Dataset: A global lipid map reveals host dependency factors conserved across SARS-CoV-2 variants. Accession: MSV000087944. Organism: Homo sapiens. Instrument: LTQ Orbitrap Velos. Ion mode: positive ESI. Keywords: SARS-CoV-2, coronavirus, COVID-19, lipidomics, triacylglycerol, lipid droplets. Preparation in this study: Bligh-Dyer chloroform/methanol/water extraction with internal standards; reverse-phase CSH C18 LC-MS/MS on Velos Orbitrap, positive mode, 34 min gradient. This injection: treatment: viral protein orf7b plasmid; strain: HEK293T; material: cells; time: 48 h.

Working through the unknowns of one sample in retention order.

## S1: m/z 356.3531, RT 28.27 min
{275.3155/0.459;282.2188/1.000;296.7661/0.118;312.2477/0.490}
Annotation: Composition C22H46NO2+; not identified further. Much of the strong signal is not assigned to this ion.

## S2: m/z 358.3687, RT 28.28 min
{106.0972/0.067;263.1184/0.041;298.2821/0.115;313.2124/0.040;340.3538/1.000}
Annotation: Tentative composition C22H48NO2+.

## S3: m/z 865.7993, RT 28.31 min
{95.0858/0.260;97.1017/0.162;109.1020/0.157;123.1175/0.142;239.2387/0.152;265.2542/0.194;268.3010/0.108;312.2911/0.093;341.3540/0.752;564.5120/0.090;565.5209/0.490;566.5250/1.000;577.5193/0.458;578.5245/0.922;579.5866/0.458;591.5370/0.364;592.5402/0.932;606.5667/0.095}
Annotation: Tentative composition C53H105N2O6+. This scan alone may not settle the call.

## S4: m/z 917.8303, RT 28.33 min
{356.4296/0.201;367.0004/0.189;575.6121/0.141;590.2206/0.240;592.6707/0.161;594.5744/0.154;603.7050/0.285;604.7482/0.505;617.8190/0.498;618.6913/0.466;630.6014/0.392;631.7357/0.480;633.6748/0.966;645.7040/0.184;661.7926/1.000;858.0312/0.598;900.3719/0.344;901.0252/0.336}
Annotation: Tentative composition C57H109N2O6+. Another ion of the same compound would help confirm this.

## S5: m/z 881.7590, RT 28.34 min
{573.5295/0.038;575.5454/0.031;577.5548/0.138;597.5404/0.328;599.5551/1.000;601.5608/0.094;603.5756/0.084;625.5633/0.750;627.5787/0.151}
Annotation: Composition C55H102NaO6+; not identified further. This scan alone may not settle the call.

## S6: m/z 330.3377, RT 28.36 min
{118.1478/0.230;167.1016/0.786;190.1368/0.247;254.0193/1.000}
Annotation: Composition C20H44NO2+; not identified further.

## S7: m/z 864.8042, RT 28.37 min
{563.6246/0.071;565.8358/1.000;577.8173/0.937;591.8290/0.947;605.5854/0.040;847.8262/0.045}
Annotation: Composition C54H106NO6+; not identified further. This scan alone may not settle the call. Much of the strong signal is not assigned to this ion.

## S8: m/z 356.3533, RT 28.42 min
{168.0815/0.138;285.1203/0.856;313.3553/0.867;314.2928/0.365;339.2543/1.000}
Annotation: Composition C22H46NO2+; not identified further. Much of the strong signal is not assigned to this ion.

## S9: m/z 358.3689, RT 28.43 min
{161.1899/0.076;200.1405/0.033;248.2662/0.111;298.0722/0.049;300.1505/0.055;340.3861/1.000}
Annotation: Tentative composition C22H48NO2+.

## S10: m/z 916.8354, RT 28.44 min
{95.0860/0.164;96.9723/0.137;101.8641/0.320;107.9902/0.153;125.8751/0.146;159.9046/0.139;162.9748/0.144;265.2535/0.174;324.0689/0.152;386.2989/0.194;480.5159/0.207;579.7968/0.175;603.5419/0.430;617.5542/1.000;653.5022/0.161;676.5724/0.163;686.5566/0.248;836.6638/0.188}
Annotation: Composition C58H110NO6+; not identified further.

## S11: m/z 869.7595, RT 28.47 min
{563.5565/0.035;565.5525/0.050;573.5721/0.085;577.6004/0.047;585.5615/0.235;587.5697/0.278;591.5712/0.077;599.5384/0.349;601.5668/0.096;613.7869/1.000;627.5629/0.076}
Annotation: Composition C54H102NaO6+; not identified further. This scan alone may not settle the call.

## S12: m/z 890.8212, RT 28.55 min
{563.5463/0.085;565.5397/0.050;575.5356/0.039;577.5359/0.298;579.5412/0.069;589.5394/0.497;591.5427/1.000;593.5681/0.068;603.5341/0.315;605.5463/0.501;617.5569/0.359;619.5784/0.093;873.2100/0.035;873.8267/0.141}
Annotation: Composition C56H108NO6+; not identified further.

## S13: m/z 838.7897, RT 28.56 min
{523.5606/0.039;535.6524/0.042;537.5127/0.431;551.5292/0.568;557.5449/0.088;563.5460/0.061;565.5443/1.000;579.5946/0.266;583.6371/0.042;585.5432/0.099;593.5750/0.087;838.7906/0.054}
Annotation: Tentative composition C52H104NO6+. This scan alone may not settle the call.

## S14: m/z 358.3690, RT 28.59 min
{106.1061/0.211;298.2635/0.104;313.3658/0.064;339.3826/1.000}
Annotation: Composition C22H48NO2+; not identified further.

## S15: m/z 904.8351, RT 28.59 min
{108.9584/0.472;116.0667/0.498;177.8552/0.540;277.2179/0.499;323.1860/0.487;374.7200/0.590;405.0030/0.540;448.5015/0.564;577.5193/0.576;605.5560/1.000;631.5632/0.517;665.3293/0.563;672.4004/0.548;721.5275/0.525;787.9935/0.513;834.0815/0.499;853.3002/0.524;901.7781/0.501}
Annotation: Tentative composition C57H110NO6+.
